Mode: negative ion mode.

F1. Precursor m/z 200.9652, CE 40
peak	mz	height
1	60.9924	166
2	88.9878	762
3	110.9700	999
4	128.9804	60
Reads as inorganic or metal-containing ion. RT 203 s.

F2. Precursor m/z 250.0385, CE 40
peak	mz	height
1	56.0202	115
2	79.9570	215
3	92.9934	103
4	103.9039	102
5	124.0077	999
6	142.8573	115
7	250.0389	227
C8H12NO6S-; most likely C8H13NO6S as [M-H]-. No structure assigned. A better scan would help confirm this. RT 225 s.
Fragment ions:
m/z 250.0389 C8H12NO6S- precursor
m/z 124.0077 C2H6NO3S-

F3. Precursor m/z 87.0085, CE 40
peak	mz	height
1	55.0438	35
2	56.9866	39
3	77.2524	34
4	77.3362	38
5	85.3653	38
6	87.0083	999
Tentative composition C3H3O3-. This ion alone may not settle the call. RT 226 s.

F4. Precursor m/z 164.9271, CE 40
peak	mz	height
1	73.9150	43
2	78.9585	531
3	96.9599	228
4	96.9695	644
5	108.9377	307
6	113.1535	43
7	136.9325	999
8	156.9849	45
Reads as inorganic or metal-containing ion. RT 209 s.

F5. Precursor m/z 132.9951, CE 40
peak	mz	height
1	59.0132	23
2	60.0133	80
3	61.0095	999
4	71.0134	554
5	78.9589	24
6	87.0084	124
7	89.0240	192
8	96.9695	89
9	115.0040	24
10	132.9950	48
No annotation. The spectrum may be mixed. RT 201 s.

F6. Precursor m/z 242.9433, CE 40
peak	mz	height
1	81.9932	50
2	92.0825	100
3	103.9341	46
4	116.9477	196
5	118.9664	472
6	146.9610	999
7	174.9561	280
Reads as inorganic or metal-containing ion. RT 226 s.

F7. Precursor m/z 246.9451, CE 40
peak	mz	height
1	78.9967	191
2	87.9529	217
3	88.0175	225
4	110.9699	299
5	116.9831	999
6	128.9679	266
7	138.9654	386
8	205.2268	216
Reads as inorganic or metal-containing ion. RT 219 s.

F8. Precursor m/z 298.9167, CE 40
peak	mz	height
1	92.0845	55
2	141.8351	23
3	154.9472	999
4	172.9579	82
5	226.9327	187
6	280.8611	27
Reads as inorganic or metal-containing ion. RT 208 s.

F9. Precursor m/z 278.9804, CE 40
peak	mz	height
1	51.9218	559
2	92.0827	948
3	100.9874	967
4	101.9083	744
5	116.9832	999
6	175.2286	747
Reads as inorganic or metal-containing ion. RT 213 s.

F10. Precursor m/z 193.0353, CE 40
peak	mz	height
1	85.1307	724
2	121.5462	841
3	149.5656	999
Tentative composition C6H9O7-. This ion alone may not settle the call. Some main peaks are unassigned, so the spectrum may be mixed. RT 204 s.

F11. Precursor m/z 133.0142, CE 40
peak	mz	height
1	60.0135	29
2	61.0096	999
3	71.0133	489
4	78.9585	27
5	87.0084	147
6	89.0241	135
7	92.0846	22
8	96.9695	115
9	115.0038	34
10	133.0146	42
The ion is C4H5O5-. Some main peaks are unassigned, so the spectrum may be mixed. The spectrum may be mixed. RT 204 s.

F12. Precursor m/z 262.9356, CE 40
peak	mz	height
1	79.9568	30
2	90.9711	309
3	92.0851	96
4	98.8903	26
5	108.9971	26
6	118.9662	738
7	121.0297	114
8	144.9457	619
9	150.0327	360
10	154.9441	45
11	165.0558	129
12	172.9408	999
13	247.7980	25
Reads as inorganic or metal-containing ion. RT 211 s.

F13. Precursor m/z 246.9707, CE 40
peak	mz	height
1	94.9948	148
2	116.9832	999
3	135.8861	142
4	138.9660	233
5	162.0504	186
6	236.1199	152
Reads as inorganic or metal-containing ion. RT 215 s.

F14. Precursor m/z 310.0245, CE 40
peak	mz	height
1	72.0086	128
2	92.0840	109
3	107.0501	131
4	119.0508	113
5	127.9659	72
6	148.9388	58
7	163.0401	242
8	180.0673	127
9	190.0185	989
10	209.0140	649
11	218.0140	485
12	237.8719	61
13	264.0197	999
Neutral losses: CH2O2 to 264.0197. RT 204 s.

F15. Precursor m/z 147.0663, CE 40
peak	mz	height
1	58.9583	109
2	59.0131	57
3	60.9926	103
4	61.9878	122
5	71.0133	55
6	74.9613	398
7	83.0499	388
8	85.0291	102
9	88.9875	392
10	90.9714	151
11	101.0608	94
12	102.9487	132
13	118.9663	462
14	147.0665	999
The ion is C6H11O4-. The spectrum may be mixed. RT 203 s.

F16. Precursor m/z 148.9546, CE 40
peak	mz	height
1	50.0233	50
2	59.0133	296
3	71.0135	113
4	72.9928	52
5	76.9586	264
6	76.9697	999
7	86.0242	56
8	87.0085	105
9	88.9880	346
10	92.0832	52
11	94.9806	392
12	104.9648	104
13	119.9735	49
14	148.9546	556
Reads as inorganic or metal-containing ion. The spectrum may be mixed. RT 202 s.

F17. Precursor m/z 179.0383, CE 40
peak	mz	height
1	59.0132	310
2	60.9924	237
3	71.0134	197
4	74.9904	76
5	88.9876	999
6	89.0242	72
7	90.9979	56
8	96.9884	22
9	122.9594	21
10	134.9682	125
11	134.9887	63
Tentative composition C6H11O4S-. The spectrum may be mixed. RT 216 s.
Fragment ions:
m/z 89.0242 C3H5O3- (loss of C3H6OS)
m/z 88.9876 C2HO4- (loss of C4H10S)
m/z 74.9904 C2H3OS-
m/z 71.0134 C3H3O2-
m/z 60.9924 CHO3-
m/z 59.0132 C2H3O2-

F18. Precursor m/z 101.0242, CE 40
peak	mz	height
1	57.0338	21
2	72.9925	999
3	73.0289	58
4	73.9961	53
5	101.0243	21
Tentative composition C4H5O3-. The spectrum may be mixed. RT 201 s.
Fragment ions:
m/z 101.0243 C4H5O3- precursor
m/z 73.0289 C3H5O2- (loss of CO)
m/z 72.9925 C2HO3- (loss of C2H4)

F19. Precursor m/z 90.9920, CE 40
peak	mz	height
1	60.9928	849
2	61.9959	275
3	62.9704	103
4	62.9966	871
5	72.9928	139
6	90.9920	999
Neutral losses: CO to 62.9966. The spectrum may be mixed. RT 201 s.

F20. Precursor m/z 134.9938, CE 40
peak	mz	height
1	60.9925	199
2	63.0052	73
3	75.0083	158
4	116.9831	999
Tentative composition C3H3O6-. RT 215 s.
Fragment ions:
m/z 116.9831 C3HO5- (loss of H2O)
m/z 60.9925 CHO3- (loss of C2H2O3)

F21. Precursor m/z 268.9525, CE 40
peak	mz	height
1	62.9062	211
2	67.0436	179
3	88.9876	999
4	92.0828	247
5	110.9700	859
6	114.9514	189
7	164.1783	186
Reads as inorganic or metal-containing ion. RT 212 s.

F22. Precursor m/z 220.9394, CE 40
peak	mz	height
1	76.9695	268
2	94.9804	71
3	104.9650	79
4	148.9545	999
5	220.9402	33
Reads as inorganic or metal-containing ion. RT 204 s.

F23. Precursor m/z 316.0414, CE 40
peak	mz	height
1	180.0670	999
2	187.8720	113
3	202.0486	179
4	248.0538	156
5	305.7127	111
Candidate ion formulas, none certain: C10H10N3O9- 0.13. RT 206 s.

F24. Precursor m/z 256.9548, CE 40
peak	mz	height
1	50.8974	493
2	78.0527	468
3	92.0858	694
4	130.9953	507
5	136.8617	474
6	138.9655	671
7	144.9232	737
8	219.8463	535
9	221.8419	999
Reads as inorganic or metal-containing ion. RT 217 s.

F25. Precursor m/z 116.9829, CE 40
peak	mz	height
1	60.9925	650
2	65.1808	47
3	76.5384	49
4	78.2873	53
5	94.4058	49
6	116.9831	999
C3HO5-; most likely C3H2O5 as [M-H]-. No structure assigned. A better scan would help confirm this. RT 210 s.
Fragment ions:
m/z 116.9831 C3HO5- precursor
m/z 60.9925 CHO3- (loss of C2O2)
Ranked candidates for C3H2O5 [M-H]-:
O=C1OC(=O)C(O)O1 (in silico), p=0.13
carboxy 2-oxoacetate, O=CC(=O)OC(=O)O, p=0.13
none of these, p=0.74

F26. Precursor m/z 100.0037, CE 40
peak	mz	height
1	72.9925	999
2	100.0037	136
Tentative composition C3H2NO3-. This ion alone may not settle the call. RT 209 s.
Fragment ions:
m/z 100.0037 C3H2NO3- precursor
m/z 72.9925 C2HO3- (loss of HCN)

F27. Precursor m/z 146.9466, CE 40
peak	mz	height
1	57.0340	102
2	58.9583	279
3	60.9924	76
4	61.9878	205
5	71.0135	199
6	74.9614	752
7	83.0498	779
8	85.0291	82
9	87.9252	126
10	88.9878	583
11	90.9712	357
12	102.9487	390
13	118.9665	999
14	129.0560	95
Reads as inorganic or metal-containing ion. The spectrum may be mixed. RT 202 s.

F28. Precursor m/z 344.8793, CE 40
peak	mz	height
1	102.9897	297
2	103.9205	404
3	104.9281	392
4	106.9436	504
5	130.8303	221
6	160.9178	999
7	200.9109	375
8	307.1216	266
Reads as inorganic or metal-containing ion. RT 223 s.

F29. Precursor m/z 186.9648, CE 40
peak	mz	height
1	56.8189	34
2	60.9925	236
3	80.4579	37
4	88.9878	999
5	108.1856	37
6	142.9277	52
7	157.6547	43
Reads as inorganic or metal-containing ion. A better scan would help confirm this. RT 221 s.

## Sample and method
Source: Canis lupus familiaris
Acquired on: Thermo Q Exactive Orbitrap
Sample: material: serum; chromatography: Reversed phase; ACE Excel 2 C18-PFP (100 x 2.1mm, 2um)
Dataset: Canine Diabetes - Preliminary Evaluation of Testing Methods
